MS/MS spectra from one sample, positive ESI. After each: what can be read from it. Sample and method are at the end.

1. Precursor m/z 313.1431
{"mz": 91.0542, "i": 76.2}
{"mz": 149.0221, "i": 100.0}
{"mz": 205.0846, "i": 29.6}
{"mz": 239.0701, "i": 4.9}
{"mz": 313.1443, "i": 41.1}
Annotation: [M+H]+ of C19H20O4; probably Benzyl butyl phthalate, CCCCOC(=O)c1ccccc1C(=O)OCc1ccccc1 or a near isomer. Likely class: Benzene and substituted derivatives. It comes off at 67 s.
Peak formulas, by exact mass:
m/z 313.1443 precursor
m/z 239.0701 C15H11O3+ (loss of C4H10O)
m/z 205.0846 C12H13O3+
m/z 149.0221 C8H5O3+
m/z 91.0542 C7H7+
Chance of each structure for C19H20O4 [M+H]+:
Benzyl butyl phthalate, CCCCOC(=O)c1ccccc1C(=O)OCc1ccccc1 0.72
other 0.28

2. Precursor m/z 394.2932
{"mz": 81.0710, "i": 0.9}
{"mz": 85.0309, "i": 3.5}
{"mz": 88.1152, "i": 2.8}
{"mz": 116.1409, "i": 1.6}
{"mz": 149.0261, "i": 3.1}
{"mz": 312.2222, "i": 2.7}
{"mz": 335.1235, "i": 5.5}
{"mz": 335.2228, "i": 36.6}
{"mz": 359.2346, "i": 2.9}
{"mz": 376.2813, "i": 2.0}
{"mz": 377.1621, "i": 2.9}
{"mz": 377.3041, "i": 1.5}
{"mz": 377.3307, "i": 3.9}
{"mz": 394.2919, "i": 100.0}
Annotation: Ion formula C21H41NNaO4+; adduct and structure open. This scan alone may not settle the call. It comes off at 69 s.

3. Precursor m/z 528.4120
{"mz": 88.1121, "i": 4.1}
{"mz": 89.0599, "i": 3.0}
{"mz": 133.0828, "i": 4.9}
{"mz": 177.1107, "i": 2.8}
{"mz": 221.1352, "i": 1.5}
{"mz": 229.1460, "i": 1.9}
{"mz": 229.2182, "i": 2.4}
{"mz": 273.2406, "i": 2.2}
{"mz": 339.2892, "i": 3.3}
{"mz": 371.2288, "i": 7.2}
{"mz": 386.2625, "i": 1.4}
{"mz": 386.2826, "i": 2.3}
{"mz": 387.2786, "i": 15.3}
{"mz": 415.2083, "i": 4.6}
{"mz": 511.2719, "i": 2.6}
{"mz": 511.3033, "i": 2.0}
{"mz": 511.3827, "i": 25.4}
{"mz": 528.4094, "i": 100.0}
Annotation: Ion formula C26H58NO9+; adduct and structure open. This scan alone may not settle the call. It comes off at 70 s.

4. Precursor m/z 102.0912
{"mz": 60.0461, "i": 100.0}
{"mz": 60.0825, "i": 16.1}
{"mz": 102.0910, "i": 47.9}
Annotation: Ion formula probably C5H12NO+. Some main peaks are unassigned, so the spectrum may be mixed. It comes off at 70 s.

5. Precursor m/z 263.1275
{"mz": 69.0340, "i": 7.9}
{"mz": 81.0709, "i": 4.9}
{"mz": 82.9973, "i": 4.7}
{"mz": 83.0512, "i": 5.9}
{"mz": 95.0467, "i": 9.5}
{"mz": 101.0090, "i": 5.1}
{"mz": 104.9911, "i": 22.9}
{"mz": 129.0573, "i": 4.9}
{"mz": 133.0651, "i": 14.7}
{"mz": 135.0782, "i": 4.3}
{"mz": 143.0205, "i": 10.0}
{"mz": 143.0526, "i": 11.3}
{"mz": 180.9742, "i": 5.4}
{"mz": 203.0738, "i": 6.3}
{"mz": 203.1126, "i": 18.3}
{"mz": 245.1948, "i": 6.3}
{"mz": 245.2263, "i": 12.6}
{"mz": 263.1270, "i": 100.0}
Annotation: Ion formula probably C15H19O4+. This scan alone may not settle the call. It comes off at 71 s.

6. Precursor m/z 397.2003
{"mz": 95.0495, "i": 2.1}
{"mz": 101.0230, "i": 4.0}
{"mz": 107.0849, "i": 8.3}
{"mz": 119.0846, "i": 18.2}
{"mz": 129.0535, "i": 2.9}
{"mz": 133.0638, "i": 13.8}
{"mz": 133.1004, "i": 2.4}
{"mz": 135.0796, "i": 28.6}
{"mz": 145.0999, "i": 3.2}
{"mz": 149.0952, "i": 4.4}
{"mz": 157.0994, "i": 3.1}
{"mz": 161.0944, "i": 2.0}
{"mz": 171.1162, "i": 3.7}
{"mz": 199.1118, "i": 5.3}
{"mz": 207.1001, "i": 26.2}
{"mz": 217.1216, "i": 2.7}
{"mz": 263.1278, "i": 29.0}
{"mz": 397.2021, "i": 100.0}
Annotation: Ion formula probably C24H29O5+. It comes off at 71 s.
Peak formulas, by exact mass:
m/z 397.2021 precursor
m/z 263.1278 C15H19O4+
m/z 217.1216 C14H17O2+
m/z 207.1001 C12H15O3+
m/z 199.1118 C14H15O+
m/z 171.1162 C13H15+
m/z 161.0944 C11H13O+
m/z 157.0994 C12H13+
m/z 149.0952 C10H13O+
m/z 145.0999 C11H13+
m/z 135.0796 C9H11O+
m/z 133.1004 C10H13+
m/z 133.0638 C9H9O+
m/z 129.0535 C6H9O3+
m/z 119.0846 C9H11+
m/z 107.0849 C8H11+
m/z 101.0230 C4H5O3+
m/z 95.0495 C6H7O+
Chance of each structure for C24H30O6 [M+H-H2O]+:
Dimethyldibenzylidene sorbitol, Cc1ccc(C2OC3COC(c4ccc(C)c(C)c4)OC3C(C(O)CO)O2)cc1C 0.10
Cc1cc(C)cc(C2OC3COC(c4cc(C)cc(C)c4)OC3C(C(O)CO)O2)c1 0.03
other 0.87

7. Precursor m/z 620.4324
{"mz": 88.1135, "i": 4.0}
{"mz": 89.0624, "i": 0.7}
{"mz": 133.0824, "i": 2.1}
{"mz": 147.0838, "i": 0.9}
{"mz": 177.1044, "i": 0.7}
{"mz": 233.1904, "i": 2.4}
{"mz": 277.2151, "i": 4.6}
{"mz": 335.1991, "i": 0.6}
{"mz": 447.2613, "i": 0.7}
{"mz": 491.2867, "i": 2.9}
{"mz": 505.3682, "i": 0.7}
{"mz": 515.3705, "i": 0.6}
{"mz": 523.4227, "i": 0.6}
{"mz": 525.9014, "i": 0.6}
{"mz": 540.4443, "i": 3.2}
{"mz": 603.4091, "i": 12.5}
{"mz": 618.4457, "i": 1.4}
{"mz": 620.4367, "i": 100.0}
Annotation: Ion formula probably C32H62NO10+. This scan alone may not settle the call. It comes off at 72 s.
Peak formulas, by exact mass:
m/z 620.4367 precursor
m/z 603.4091 C32H59O10+ (loss of NH3)
m/z 505.3682 C27H53O8+
m/z 335.1991 C23H27O2+
m/z 277.2151 C18H29O2+
m/z 233.1904 C16H25O+
Chance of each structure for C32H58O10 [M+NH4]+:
CCCCCCCCc1ccc(OCCOCCOCCOCCOCCOCCOCCOCCOCCO)cc1 0.35
other 0.65

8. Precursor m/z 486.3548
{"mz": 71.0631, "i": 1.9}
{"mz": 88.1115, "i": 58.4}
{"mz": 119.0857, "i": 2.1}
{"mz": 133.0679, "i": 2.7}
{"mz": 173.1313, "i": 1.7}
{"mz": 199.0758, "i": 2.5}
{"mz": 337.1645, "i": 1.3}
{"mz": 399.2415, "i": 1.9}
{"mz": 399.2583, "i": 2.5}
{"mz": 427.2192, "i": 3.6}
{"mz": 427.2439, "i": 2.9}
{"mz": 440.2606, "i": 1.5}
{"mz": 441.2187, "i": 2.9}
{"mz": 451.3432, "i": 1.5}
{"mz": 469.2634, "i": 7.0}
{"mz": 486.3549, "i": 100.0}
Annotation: Low-mass fragments fit 88.1115 C5H14N+. Formula candidates: C30H48NO4+ (score 0.09, explains 43%). It comes off at 74 s.

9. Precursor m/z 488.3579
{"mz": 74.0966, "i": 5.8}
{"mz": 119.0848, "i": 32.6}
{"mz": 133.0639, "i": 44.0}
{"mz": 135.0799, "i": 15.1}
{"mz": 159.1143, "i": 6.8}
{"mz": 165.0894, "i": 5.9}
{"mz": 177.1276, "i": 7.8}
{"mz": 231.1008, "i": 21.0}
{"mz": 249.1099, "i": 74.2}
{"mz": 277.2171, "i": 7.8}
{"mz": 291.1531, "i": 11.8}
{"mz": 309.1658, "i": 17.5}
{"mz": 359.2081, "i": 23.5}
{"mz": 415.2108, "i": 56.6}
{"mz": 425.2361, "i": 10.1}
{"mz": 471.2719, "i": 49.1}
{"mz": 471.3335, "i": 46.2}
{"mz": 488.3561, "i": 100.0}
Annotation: Likely CC(C)(C)CC(C)(C)c1ccc(OCCOCCOCCOCCOCCOCCO)cc1 (C26H46O7, [M+NH4]+). It comes off at 74 s.

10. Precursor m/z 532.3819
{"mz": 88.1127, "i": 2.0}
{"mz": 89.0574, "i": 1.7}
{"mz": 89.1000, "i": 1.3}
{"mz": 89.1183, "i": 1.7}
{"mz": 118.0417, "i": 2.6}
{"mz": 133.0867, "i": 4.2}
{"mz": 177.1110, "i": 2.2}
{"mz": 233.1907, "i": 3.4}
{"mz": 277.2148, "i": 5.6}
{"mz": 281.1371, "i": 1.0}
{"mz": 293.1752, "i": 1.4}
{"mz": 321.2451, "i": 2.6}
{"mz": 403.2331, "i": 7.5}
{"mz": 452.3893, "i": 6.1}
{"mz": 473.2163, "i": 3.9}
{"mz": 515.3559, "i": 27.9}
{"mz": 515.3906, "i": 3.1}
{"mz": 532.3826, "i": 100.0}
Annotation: [M+NH4]+ of C28H50O8; best candidate, uncertain: CC(C)(C)CC(C)(C)c1ccc(OCCOCCOCCOCCOCCOCCOCCO)cc1. Likely class: Benzene and substituted derivatives. This scan alone may not settle the call. It comes off at 74 s.
Peak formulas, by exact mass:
m/z 532.3826 precursor
m/z 515.3559 C28H51O8+ (loss of NH3)
m/z 403.2331 C20H35O8+
m/z 277.2148 C18H29O2+
m/z 233.1907 C16H25O+
Chance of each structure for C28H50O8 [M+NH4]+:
CC(C)(C)CC(C)(C)c1ccc(OCCOCCOCCOCCOCCOCCOCCO)cc1 0.61
other 0.39

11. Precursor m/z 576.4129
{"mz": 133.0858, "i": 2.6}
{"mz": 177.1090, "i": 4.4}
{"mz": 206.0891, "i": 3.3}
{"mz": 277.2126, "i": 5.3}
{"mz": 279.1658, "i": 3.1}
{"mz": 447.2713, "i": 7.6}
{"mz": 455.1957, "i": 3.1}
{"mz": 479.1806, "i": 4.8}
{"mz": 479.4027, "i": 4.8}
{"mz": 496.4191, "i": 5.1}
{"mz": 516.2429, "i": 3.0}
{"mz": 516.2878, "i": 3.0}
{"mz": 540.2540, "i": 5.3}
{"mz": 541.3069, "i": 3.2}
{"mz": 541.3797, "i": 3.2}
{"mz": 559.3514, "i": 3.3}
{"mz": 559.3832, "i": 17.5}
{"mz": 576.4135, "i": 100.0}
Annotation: Losses from the precursor: NH3 to 559.3832. Low-mass fragments fit 133.0858 C6H13O3+. Possible markers: 133.0858 (polyethylene glycol unit). It comes off at 75 s.

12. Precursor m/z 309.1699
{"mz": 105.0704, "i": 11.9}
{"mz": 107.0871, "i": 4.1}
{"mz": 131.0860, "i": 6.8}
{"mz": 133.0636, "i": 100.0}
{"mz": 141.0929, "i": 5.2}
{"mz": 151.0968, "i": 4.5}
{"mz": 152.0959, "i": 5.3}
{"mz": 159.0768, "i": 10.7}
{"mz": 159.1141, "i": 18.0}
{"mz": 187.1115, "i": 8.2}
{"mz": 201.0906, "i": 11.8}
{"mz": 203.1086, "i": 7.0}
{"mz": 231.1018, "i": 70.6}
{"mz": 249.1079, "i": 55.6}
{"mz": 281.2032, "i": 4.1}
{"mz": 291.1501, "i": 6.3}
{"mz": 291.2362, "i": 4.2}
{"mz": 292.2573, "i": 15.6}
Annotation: Ion formula probably C17H25O5+. This scan alone may not settle the call. It comes off at 76 s.
Peak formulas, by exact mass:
m/z 231.1018 C14H15O3+ (loss of C3H10O2)
m/z 187.1115 C13H15O+
m/z 151.0968 C6H15O4+
m/z 133.0636 C9H9O+
m/z 131.0860 C10H11+
m/z 105.0704 C8H9+

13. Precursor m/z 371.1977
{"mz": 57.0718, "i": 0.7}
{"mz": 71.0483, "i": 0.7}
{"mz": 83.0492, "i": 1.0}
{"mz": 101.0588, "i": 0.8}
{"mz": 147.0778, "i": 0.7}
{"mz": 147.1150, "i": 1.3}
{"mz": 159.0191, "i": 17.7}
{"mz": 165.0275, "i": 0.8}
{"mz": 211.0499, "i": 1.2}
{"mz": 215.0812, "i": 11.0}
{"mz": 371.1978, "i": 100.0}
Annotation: Likely metal adduct ion. It comes off at 77 s.

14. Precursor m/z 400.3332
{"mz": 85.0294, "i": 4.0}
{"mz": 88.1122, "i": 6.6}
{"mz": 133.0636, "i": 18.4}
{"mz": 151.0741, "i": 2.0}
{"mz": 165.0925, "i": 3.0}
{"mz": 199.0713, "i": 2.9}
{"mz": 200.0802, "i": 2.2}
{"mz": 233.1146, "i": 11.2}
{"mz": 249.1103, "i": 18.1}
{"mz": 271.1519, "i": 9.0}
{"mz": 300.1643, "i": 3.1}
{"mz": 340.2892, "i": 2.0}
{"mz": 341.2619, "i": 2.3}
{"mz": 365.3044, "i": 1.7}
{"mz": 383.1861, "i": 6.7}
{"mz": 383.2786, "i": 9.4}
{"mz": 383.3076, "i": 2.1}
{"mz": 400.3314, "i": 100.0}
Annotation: Low-mass fragments fit 88.1122 C5H14N+. It comes off at 77 s.

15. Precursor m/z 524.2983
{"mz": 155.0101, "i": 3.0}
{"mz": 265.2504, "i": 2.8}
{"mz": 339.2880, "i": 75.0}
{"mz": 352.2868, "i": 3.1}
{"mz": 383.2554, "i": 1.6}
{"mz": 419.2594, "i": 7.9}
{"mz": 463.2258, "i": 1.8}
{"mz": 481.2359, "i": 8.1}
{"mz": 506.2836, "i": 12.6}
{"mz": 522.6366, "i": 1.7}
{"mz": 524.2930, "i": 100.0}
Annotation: A weak lead: LPS 18:1, C24H46NO9P, [M+H]+. It comes off at 78 s.
Peak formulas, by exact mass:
m/z 524.2930 precursor
m/z 506.2836 C24H45NO8P+ (loss of H2O)
m/z 339.2880 C21H39O3+
m/z 155.0101 C3H8O5P+

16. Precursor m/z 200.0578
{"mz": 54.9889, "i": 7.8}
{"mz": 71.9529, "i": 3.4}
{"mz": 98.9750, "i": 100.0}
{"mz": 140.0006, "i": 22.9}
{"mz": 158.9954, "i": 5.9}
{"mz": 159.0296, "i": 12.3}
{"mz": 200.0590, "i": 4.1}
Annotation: Likely calcium adduct ion: CaC7H14NO3+. It comes off at 78 s.

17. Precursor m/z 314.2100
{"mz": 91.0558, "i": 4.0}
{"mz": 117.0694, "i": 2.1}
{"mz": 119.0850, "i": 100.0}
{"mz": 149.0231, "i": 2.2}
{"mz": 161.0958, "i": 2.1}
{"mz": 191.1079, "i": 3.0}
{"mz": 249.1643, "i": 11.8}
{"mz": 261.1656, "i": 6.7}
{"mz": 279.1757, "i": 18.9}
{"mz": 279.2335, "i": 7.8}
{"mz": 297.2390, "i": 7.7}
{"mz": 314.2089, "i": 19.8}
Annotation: Ion formula probably C20H28NO2+. This scan alone may not settle the call. It comes off at 78 s.
Peak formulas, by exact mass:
m/z 314.2089 precursor
m/z 249.1643 C19H21+ (loss of CH7NO2)
m/z 119.0850 C9H11+

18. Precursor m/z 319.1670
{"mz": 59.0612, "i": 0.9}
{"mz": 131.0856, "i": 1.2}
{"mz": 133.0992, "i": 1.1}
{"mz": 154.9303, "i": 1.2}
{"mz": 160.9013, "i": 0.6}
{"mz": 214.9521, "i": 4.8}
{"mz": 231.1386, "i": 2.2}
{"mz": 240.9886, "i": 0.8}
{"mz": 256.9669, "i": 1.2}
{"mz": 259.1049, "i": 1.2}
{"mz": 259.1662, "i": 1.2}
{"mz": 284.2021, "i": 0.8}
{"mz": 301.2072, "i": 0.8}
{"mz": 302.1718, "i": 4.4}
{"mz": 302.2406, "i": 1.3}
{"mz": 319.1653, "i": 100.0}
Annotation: Ion formula C20H24NaO2+; adduct and structure open. Another ion of the same compound would help confirm this. It comes off at 78 s.

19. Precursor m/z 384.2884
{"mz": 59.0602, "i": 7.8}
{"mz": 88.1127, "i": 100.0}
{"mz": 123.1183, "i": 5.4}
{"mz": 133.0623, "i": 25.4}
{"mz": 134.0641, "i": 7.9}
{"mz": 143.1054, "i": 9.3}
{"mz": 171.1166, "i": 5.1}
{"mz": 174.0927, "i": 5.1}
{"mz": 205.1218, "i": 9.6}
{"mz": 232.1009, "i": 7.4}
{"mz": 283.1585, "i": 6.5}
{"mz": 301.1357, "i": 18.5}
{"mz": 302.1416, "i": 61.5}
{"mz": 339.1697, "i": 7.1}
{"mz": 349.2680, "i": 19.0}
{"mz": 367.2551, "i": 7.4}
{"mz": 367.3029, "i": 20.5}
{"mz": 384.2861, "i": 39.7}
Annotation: Low-mass fragments fit 171.1166 C13H15+, 88.1127 C5H14N+, 59.0602 C2H7N2+. It comes off at 79 s.

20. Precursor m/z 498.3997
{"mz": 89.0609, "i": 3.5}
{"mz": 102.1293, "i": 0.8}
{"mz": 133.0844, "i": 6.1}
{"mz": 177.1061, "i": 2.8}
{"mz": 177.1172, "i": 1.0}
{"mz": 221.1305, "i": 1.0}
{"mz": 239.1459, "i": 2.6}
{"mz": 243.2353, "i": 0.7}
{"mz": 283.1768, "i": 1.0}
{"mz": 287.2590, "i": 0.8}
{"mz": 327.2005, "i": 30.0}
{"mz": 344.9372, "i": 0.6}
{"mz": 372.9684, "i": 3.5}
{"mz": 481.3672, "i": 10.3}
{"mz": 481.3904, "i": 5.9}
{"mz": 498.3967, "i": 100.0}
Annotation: Tentatively CCCCCCCCCCCOCCOCCOCCOCCOCCOCCOCCO or a related isomer (C25H52O8, [M+NH4]+). Likely class: Organooxygen compounds. This scan alone may not settle the call. It comes off at 79 s.
Peak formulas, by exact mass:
m/z 498.3967 precursor
m/z 327.2005 C14H31O8+
m/z 133.0844 C6H13O3+
Chance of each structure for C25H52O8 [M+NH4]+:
CCCCCCCCCCCOCCOCCOCCOCCOCCOCCOCCO 0.54
other 0.46

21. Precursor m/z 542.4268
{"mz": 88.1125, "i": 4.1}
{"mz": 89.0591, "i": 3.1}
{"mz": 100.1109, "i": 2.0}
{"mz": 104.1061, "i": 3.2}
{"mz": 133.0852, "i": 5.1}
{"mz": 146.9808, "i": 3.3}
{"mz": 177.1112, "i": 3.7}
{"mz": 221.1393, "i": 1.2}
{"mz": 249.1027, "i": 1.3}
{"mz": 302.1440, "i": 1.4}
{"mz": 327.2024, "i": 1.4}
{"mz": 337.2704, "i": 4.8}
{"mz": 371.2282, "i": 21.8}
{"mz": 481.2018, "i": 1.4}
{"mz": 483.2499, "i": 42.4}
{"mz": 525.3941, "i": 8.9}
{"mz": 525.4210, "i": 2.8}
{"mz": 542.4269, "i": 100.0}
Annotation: Ion formula C27H60NO9+; adduct and structure open. It comes off at 80 s.

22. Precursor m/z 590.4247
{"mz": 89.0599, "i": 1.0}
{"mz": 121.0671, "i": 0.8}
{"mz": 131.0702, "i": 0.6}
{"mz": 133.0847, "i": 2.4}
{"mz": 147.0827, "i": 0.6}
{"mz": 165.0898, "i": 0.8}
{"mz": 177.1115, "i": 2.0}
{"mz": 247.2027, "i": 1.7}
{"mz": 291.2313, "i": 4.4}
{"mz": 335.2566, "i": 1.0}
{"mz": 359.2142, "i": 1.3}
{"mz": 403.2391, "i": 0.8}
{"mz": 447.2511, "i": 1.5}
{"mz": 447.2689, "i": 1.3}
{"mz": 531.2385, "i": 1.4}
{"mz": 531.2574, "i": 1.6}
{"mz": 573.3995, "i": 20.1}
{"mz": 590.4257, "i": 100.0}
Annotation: [M+NH4]+ of C31H56O9; best candidate, uncertain: CCCCCCCCCc1ccc(OCCOCCOCCOCCOCCOCCOCCOCCO)cc1. This scan alone may not settle the call. It comes off at 82 s.
Peak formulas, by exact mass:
m/z 590.4257 precursor
m/z 573.3995 C31H57O9+ (loss of NH3)
m/z 291.2313 C19H31O2+
m/z 165.0898 C10H13O2+
Chance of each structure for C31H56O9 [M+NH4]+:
CCCCCCCCCc1ccc(OCCOCCOCCOCCOCCOCCOCCOCCO)cc1 0.55
CCCCC(CCCC)c1ccc(OCCOCCOCCOCCOCCOCCOCCOCCO)cc1 0.03
other 0.42

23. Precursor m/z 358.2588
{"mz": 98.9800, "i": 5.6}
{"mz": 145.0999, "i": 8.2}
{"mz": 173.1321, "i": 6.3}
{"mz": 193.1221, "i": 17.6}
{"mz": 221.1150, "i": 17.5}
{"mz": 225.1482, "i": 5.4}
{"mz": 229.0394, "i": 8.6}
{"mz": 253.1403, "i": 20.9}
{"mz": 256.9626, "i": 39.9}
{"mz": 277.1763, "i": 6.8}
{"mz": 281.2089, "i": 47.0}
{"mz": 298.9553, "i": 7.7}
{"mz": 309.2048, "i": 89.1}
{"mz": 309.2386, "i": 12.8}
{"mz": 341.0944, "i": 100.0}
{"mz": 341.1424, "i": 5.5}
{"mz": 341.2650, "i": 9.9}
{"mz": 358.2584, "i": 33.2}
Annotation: Ion formula probably C19H36NO5+. It comes off at 83 s.

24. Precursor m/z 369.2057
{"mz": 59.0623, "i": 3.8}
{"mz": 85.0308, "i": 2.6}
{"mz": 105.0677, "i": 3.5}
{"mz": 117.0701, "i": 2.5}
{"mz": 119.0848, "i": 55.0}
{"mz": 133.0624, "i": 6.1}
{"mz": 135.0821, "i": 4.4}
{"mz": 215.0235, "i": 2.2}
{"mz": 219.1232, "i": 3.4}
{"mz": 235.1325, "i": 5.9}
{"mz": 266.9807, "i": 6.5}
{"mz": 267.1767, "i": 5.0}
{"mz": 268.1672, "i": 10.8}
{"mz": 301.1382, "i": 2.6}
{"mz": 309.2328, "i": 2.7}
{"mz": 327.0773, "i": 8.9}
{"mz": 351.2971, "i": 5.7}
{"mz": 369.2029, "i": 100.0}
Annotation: Ion formula probably C23H29O4+. This scan alone may not settle the call. It comes off at 84 s.
Peak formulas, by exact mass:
m/z 369.2029 precursor
m/z 268.1672 C15H24O4+•
m/z 235.1325 C14H19O3+
m/z 119.0848 C9H11+
m/z 117.0701 C9H9+

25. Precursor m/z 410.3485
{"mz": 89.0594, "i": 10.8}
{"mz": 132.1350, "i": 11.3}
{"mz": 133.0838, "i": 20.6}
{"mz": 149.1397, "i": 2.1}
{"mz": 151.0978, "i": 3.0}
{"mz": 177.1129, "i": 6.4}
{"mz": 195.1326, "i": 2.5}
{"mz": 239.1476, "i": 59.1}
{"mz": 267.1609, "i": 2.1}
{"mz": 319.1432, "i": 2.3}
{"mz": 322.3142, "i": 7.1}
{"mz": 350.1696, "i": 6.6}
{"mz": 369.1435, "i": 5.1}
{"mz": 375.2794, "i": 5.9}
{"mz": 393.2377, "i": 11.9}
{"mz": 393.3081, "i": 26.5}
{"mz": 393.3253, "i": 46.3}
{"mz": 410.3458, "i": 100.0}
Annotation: Ion formula C21H48NO6+; adduct and structure open. This scan alone may not settle the call. It comes off at 84 s.

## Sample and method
Sample origin: Mus musculus
Material: sciatic nerve
Time: 24 weeks of age
Strain: C57BL/6
Treatment: control diet
Project: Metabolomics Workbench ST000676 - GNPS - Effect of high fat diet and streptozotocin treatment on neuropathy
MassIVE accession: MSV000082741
